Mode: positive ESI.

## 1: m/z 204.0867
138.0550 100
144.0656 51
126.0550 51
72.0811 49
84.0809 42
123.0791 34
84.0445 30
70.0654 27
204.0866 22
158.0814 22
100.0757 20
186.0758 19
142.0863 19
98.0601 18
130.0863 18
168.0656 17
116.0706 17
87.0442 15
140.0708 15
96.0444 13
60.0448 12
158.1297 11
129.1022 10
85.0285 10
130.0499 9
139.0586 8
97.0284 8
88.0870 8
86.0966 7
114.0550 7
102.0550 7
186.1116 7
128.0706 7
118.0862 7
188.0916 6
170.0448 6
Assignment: [M+H-H2O]+ of C8H15NO6; probably N-acetylglucosamine, CC(=O)NC1C(O)OC(CO)C(O)C1O or a near isomer. Likely class: Organooxygen compounds. Elutes at 19 s.
Peak assignments: 60.0448 = C2H6NO+; 70.0654 = C4H8N+; 72.0811 = C4H10N+; 84.0445 = C4H6NO+; 84.0809 = C5H10N+; 85.0285 = C4H5O2+; 86.0966 = C5H12N+; 87.0442 = C4H7O2+; 96.0444 = C5H6NO+; 97.0284 = C5H5O2+; 98.0601 = C5H8NO+; 100.0757 = C5H10NO+; 102.0550 = C4H8NO2+; 114.0550 = C5H8NO2+ loss of C3H6O3; 116.0706 = C5H10NO2+ loss of C3H4O3; 118.0862 = C5H12NO2+ loss of C3H2O3; 126.0550 = C6H8NO2+ loss of C2H6O3; 128.0706 = C6H10NO2+ loss of C2H4O3; 130.0499 = C5H8NO3+ loss of C3H6O2; 130.0863 = C6H12NO2+ loss of C2H2O3; 138.0550 = C7H8NO2+ loss of CH6O3; 140.0708 = C7H10NO2+ loss of CH2O2 + H2O; 142.0863 = C7H12NO2+ loss of CH2O3; 144.0656 = C6H10NO3+ loss of C2H4O2; 158.0814 = C7H12NO3+ loss of CH2O2; 168.0656 = C8H10NO3+ loss of 2 H2O; 170.0448 = C7H8NO4+ loss of CH6O; 186.0758 = C8H12NO4+ loss of H2O; 204.0866 = C8H14NO5+ (precursor)
Ranked candidates for C8H15NO6 [M+H-H2O]+: 43% N-acetylglucosamine, CC(=O)NC1C(O)OC(CO)C(O)C1O; 5% N-Acetyl-D-Mannosamine, CC(=O)NC(C=O)C(O)C(O)C(O)CO; 4% CC(=O)NC1C(O)C(O)OC(CO)C1O; 48% none of these

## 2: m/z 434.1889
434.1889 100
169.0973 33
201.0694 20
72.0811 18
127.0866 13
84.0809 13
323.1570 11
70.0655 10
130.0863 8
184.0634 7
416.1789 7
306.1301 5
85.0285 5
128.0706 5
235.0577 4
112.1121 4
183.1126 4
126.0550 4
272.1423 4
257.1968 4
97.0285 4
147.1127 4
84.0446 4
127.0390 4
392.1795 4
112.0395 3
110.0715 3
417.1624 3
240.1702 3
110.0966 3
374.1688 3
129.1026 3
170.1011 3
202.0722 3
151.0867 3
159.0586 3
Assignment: Likely formula C17H31N5O4S2 ([M+H]+, ion C17H32N5O4S2+). A better scan would help confirm this. Elutes at 19 s.
Peak assignments: 70.0655 = C4H8N+; 72.0811 = C4H10N+; 84.0446 = C4H6NO+; 84.0809 = C5H10N+; 85.0285 = C4H5O2+; 97.0285 = C5H5O2+; 110.0715 = C5H8N3+; 110.0966 = C7H12N+; 112.0395 = C5H6NO2+; 112.1121 = C7H14N+; 126.0550 = C6H8NO2+; 127.0390 = C6H7O3+; 127.0866 = C6H11N2O+; 128.0706 = C6H10NO2+; 129.1026 = C6H13N2O+; 130.0863 = C6H12NO2+; 147.1127 = C6H15N2O2+; 151.0867 = C8H11N2O+; 159.0586 = C6H11N2OS+; 169.0973 = C8H13N2O2+; 183.1126 = C9H15N2O2+; 184.0634 = C5H14NO4S+; 240.1702 = C12H22N3O2+; 257.1968 = C12H25N4O2+; 272.1423 = C12H22N3O2S+; 306.1301 = C12H24N3O2S2+; 323.1570 = C12H27N4O2S2+; 374.1688 = C15H28N5O2S2+ loss of C2H4O2; 392.1795 = C15H30N5O3S2+ loss of C2H2O; 416.1789 = C17H30N5O3S2+ loss of H2O; 417.1624 = C17H29N4O4S2+ loss of NH3; 434.1889 = C17H32N5O4S2+ (precursor)

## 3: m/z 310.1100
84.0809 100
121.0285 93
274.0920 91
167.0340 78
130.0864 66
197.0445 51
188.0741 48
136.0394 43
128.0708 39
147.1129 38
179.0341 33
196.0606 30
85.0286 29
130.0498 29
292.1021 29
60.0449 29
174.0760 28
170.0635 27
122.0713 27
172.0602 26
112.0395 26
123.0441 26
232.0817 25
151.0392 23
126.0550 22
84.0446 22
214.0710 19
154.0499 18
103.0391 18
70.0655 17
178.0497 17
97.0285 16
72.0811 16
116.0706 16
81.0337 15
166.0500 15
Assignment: Small ions: 154.0499 C7H8NO3+, 130.0864 C6H12NO2+, 130.0498 C5H8NO3+, 128.0708 C6H10NO2+, 126.0550 C6H8NO2+, 123.0441 C7H7O2+, 116.0706 C5H10NO2+, 112.0395 C5H6NO2+, 103.0391 C4H7O3+, 97.0285 C5H5O2+, 85.0286 C4H5O2+, 84.0809 C5H10N+, 84.0446 C4H6NO+, 81.0337 C5H5O+, 72.0811 C4H10N+, 70.0655 C4H8N+, 60.0449 C2H6NO+. Elutes at 20 s.

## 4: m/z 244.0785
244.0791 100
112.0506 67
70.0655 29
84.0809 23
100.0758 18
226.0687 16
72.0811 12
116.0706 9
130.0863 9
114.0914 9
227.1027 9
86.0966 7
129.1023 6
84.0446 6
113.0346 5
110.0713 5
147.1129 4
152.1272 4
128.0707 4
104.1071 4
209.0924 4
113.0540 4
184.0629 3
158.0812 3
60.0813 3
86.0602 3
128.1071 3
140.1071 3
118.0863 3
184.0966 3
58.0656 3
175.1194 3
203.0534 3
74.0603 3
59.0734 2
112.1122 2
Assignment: Likely formula C8H15NO6 ([M+Na]+, ion C8H15NNaO6+). Likely class: Organooxygen compounds. Elutes at 18 s.
Peak assignments: 58.0656 = C3H8N+; 60.0813 = C3H10N+; 70.0655 = C4H8N+; 72.0811 = C4H10N+; 84.0446 = C4H6NO+; 84.0809 = C5H10N+; 86.0602 = C4H8NO+; 86.0966 = C5H12N+; 100.0758 = C5H10NO+; 104.1071 = C5H14NO+; 114.0914 = C6H12NO+; 116.0706 = C5H10NO2+; 118.0863 = C5H12NO2+; 128.0707 = C6H10NO2+; 130.0863 = C6H12NO2+; 158.0812 = C7H12NO3+ loss of CH3NaO3; 226.0687 = C8H13NNaO5+ loss of H2O; 244.0791 = C8H15NNaO6+ (precursor)
Ranked candidates for C8H15NO6 [M+Na]+: 46% N-acetylglucosamine, CC(=O)NC1C(O)OC(CO)C(O)C1O; 7% N-Acetyl-D-Mannosamine, CC(=O)NC(C=O)C(O)C(O)C(O)CO; 7% CN(C=O)C1C(O)OC(CO)C(O)C1O; 40% none of these

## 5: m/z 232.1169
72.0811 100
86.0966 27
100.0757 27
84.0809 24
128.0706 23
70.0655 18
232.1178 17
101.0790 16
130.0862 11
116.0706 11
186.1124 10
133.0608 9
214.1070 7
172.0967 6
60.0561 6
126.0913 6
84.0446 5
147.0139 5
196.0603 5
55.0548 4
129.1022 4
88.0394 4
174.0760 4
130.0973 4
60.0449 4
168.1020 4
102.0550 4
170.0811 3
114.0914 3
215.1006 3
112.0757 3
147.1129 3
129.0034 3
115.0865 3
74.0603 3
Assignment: Likely formula C10H17NO5 ([M+H]+, ion C10H18NO5+). Likely class: Carboxylic acids and derivatives. Elutes at 19 s.
Peak assignments: 55.0548 = C4H7+; 70.0655 = C4H8N+; 72.0811 = C4H10N+; 84.0446 = C4H6NO+; 84.0809 = C5H10N+; 86.0966 = C5H12N+; 88.0394 = C3H6NO2+; 100.0757 = C5H10NO+; 116.0706 = C5H10NO2+; 126.0913 = C7H12NO+; 128.0706 = C6H10NO2+; 130.0862 = C6H12NO2+; 172.0967 = C8H14NO3+ loss of C2H4O2; 186.1124 = C9H16NO3+ loss of CH2O2; 214.1070 = C10H16NO4+ loss of H2O; 232.1178 = C10H18NO5+ (precursor)

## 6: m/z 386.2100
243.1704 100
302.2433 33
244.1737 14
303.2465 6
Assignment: Candidate ion formulas, none certain: C18H32N3O4S+ (score 0.31, explains 92%). Elutes at 20 s.

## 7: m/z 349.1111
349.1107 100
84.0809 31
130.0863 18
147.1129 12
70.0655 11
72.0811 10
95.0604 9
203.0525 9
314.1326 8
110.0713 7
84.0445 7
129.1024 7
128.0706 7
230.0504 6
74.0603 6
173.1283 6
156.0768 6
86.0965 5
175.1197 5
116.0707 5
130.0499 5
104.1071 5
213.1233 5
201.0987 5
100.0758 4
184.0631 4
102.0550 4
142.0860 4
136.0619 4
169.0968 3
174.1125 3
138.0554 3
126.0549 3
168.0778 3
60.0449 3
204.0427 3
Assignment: Mass differences fit C6H10O4 to 203.0525. Small ions: 156.0768 C6H10N3O2+, 147.1129 C6H15N2O2+, 138.0554 C7H8NO2+, 130.0863 C6H12NO2+, 130.0499 C5H8NO3+, 129.1024 C6H13N2O+, 116.0707 C5H10NO2+, 110.0713 C5H8N3+, 104.1071 C5H14NO+, 102.0550 C4H8NO2+, 100.0758 C5H10NO+, 95.0604 C5H7N2+, 86.0965 C5H12N+, 84.0809 C5H10N+, 84.0445 C4H6NO+, 74.0603 C3H8NO+, 72.0811 C4H10N+, 70.0655 C4H8N+, 60.0449 C2H6NO+. Elutes at 18 s.

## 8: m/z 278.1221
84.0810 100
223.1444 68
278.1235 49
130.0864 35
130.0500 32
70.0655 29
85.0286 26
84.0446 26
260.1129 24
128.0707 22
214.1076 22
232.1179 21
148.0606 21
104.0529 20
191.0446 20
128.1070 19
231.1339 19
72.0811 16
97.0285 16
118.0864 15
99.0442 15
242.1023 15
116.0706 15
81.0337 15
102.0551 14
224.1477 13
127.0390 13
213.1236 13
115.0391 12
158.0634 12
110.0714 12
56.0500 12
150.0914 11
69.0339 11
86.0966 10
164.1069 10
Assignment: Ion formula probably C11H20NO7+. Elutes at 21 s.
Peak assignments: 56.0500 = C3H6N+; 69.0339 = C4H5O+; 70.0655 = C4H8N+; 72.0811 = C4H10N+; 81.0337 = C5H5O+; 84.0446 = C4H6NO+; 84.0810 = C5H10N+; 85.0286 = C4H5O2+; 86.0966 = C5H12N+; 97.0285 = C5H5O2+; 99.0442 = C5H7O2+; 102.0551 = C4H8NO2+; 115.0391 = C5H7O3+; 116.0706 = C5H10NO2+; 118.0864 = C5H12NO2+; 127.0390 = C6H7O3+; 128.0707 = C6H10NO2+; 128.1070 = C7H14NO+; 130.0500 = C5H8NO3+; 130.0864 = C6H12NO2+; 148.0606 = C5H10NO4+; 150.0914 = C9H12NO+; 164.1069 = C10H14NO+; 214.1076 = C10H16NO4+ loss of CH2O2 + H2O; 232.1179 = C10H18NO5+ loss of CH2O2; 242.1023 = C11H16NO5+ loss of 2 H2O; 260.1129 = C11H18NO6+ loss of H2O; 278.1235 = C11H20NO7+ (precursor)

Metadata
Sample origin: Mus musculus
Instrument: Q Exactive
Preparation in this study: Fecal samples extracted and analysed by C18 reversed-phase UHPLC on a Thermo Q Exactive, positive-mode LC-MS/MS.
Medium: regular chow diet
Method: C18 RP UHPLC, Q Exactive, positive mode
Time: day 4 of sleep disruption
Latitude and longitude as deposited: 42.06 N, 87.67 W
Treatment: sleep disruption
Material: feces
Strain: C57BL/6N
Dataset: ONR MouseStudy
Repository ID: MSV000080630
